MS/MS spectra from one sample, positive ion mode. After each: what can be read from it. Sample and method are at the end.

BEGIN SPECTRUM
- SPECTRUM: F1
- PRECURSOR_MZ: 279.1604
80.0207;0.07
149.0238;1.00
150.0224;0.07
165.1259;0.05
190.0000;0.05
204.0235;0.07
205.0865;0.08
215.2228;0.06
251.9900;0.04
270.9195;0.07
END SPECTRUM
Tentatively Dibutyl phthalate, CCCCOC(=O)c1ccccc1C(=O)OCCCC or a related isomer (C16H22O4, [M+H]+). Likely class: Benzene and substituted derivatives. Observed at 19 s.
Ranked candidates for C16H22O4 [M+H]+: 0.45 Dibutyl phthalate, CCCCOC(=O)c1ccccc1C(=O)OCCCC; 0.10 Butyl isobutyl phthalate, CCCCOC(=O)c1ccccc1C(=O)OCC(C)C; 0.04 Diisobutyl phthalate, CC(C)COC(=O)c1ccccc1C(=O)OCC(C)C; 0.03 Octyl hydrogen phthalate, CCCCCCCCOC(=O)c1ccccc1C(=O)O; 0.38 none of these
Peaks: 205.0865 C12H13O3+ (C4H10O lost); 149.0238 C8H5O3+ (C8H18O lost)

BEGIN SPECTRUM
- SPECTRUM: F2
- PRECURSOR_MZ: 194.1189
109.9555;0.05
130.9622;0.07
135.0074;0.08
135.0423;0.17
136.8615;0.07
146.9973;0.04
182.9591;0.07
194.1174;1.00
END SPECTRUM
Tentative composition C11H16NO2+. This scan alone may not settle the call. Observed at 74 s.

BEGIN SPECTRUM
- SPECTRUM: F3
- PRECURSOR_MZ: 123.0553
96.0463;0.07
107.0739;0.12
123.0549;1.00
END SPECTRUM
Tentative composition C6H7N2O+. Another ion of the same compound would help confirm this. Observed at 26 s.

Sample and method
MS platform: maXis
Sample: run type: blank
Study: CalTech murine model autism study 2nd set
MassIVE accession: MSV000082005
